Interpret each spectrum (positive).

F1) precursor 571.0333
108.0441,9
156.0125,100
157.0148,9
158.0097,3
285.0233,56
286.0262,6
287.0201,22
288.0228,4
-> Formula candidates: C15H22N2NaO16P2+ (score 0.09, explains 100%). RT = 3.7 min

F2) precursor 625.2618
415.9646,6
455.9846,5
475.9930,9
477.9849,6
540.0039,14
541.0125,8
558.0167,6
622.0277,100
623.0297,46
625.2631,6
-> Ion formula probably C36H37N2O8+. Some main peaks are unassigned, so the spectrum may be mixed. RT = 3.9 min

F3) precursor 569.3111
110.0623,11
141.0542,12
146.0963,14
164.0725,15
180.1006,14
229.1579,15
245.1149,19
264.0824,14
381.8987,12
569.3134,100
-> Ion formula probably C24H50NaO13+. This ion alone may not settle the call. RT = 4.0 min

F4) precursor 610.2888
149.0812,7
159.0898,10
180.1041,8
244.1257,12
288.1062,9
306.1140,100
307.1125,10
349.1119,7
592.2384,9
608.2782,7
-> Unassigned. RT = 4.6 min

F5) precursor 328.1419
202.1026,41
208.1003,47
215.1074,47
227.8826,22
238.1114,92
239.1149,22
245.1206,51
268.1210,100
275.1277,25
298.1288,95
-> Mass differences fit C2H4O2 to 268.1210. RT = 7.0 min

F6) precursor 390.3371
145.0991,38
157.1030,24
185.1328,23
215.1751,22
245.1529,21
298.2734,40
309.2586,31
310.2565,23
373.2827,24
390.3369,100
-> Fragments: 310.2565 C22H32N+, 309.2586 C23H33+, 298.2734 C18H36NO2+, 185.1328 C14H17+, 157.1030 C12H13+. Ion formula probably C25H44NO2+. Some main peaks are unassigned, so the spectrum may be mixed. RT = 8.0 min

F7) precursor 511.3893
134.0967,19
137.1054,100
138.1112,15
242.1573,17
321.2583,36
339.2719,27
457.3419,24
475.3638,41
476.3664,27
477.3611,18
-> No confident match or formula. RT = 8.3 min

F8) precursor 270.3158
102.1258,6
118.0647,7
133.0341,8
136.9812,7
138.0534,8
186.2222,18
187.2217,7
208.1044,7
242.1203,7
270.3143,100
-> Main product ions: 186.2222 C12H28N+, 102.1258 C6H16N+. Ion formula probably C18H40N+. RT = 8.4 min

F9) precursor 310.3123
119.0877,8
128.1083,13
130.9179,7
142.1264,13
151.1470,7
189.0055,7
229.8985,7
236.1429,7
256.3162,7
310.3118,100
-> Ion formula probably C20H40NO+. A better scan would help confirm this. RT = 13.1 min

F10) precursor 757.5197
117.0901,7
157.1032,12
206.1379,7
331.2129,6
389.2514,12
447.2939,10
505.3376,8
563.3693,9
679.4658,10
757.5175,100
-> No confident match or formula. RT = 13.4 min

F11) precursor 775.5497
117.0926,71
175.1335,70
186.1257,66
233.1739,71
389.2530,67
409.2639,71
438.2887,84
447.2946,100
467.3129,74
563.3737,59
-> Low-mass fragments fit 117.0926 C6H13O2+. RT = 13.7 min

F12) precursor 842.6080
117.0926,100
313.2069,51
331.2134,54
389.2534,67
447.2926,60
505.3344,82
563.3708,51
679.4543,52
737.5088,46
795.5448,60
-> Low-mass fragments fit 117.0926 C6H13O2+. RT = 14.2 min

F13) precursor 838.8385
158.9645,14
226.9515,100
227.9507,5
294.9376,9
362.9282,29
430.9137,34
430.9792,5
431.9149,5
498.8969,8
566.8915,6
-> Probably not a sample metabolite as such: salt cluster ion, C12H8O20F6Na11+. RT = 16.2 min

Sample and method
Species: Homo sapiens
MS platform: maXis
Study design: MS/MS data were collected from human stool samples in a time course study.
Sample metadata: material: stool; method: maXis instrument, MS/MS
Project: Human Stool Study from Human Stool
Tags: Human, Time Course, Stool
